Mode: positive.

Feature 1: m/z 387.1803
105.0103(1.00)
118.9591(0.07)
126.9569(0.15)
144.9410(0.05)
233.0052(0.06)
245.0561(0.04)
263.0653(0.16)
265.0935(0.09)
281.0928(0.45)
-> Ion formula probably C22H27O6+. This scan alone may not settle the call. Much of the strong signal is not assigned to this ion. Elutes at 400 s.

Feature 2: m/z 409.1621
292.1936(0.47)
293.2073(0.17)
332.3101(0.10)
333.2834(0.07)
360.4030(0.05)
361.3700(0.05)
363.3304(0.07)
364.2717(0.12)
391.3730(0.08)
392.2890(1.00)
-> Ion formula probably C22H26NaO6+. This ion alone may not settle the call. Elutes at 401 s.

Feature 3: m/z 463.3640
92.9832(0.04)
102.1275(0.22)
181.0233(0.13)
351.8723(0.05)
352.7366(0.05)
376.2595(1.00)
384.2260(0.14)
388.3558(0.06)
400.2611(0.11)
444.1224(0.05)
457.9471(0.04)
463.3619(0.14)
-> Candidate ion formulas, none certain: C26H47N4O3+ (score 0.09, explains 44%). Small ions: 102.1275 C6H16N+. Elutes at 407 s.

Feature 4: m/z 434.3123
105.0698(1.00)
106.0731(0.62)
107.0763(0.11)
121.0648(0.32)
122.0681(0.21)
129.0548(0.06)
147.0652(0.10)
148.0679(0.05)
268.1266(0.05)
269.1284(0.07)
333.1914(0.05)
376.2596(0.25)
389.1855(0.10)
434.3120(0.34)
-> Small ions: 147.0652 C6H11O4+, 129.0548 C6H9O3+, 121.0648 C8H9O+, 105.0698 C8H9+. Elutes at 408 s.

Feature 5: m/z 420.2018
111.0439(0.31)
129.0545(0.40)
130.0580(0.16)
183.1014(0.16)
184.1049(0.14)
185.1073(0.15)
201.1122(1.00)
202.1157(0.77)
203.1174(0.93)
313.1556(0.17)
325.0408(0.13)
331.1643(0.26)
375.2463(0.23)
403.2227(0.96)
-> Ion formula probably C22H30NO7+. This ion alone may not settle the call. Much of the strong signal is not assigned to this ion. Elutes at 425 s.

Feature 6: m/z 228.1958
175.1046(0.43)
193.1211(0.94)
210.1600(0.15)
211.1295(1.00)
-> The ion is C13H26NO2+. This scan alone may not settle the call. Much of the strong signal is not assigned to this ion. Elutes at 432 s.

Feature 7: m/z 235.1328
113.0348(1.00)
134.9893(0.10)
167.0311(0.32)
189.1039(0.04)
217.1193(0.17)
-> The ion is C14H19O3+. This scan alone may not settle the call. Much of the strong signal is not assigned to this ion. Elutes at 435 s.

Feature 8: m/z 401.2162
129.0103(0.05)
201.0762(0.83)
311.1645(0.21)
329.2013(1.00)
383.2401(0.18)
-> The ion is C20H33O8+. This scan alone may not settle the call. Much of the strong signal is not assigned to this ion. Elutes at 458 s.

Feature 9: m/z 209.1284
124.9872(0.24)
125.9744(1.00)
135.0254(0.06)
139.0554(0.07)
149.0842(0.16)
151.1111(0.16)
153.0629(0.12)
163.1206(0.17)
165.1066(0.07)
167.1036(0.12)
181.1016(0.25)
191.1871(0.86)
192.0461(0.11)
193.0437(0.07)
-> Ion formula probably C11H17N2O2+. Much of the strong signal is not assigned to this ion. Elutes at 465 s.

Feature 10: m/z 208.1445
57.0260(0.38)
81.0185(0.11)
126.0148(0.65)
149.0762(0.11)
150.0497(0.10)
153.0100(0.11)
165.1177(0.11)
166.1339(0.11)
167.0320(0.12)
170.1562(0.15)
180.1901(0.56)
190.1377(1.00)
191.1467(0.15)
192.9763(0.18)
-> Ion formula probably C11H18N3O+. This scan alone may not settle the call. Much of the strong signal is not assigned to this ion. Elutes at 475 s.

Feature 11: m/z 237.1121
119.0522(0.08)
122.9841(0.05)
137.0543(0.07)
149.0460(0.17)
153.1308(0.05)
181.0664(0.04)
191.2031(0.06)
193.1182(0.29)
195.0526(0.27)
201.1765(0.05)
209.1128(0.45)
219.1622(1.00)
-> The ion is C13H17O4+. This scan alone may not settle the call. Much of the strong signal is not assigned to this ion. Elutes at 479 s.

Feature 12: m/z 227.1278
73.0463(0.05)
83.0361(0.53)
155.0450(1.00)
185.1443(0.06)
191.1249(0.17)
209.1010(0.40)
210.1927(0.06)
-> Ion formula probably C12H19O4+. This scan alone may not settle the call. Much of the strong signal is not assigned to this ion. Elutes at 489 s.

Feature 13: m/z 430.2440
98.9840(0.05)
123.1168(0.14) (C9H15+)
176.0917(0.05) (C7H14NO4+)
216.1232(1.00) (C10H18NO4+)
430.2432(0.68) (precursor)
-> Tentatively COC(=O)CCC(=O)OCCN1C(C)(C)CC(OC(=O)CCC(=O)OC)CC1(C)C (C21H35NO8, [M+H]+). Elutes at 491 s.
Ranked candidates for C21H35NO8 [M+H]+: COC(=O)CCC(=O)OCCN1C(C)(C)CC(OC(=O)CCC(=O)OC)CC1(C)C, p=69%; CC1(C)CC(OC(=O)CCCC(=O)O)CC(C)(C)N1CCOC(=O)CCCC(=O)O (in silico), p=3%; none of these, p=28%

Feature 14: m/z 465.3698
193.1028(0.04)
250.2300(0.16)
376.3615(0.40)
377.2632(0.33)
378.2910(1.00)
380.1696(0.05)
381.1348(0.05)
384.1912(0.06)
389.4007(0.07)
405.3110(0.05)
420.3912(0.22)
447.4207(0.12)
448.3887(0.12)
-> Ion formula probably C30H50NaO2+. Elutes at 506 s.

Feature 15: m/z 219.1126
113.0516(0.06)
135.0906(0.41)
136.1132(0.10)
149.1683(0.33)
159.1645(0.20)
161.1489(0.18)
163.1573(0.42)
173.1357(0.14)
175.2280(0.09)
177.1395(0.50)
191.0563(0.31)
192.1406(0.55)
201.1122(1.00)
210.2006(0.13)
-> Ion formula probably C12H15N2O2+. Much of the strong signal is not assigned to this ion. Elutes at 511 s.

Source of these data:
Species: Homo sapiens
MS platform: LTQ Orbitrap Velos
Study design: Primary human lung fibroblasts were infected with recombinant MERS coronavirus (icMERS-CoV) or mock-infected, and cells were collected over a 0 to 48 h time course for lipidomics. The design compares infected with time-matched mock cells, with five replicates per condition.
This injection: method: lipidomics LC-MS/MS, positive mode, HSS T3, LTQ Orbitrap Velos; material: primary lung fibroblasts; time: 36 h; treatment: mock infection (no virus)
Data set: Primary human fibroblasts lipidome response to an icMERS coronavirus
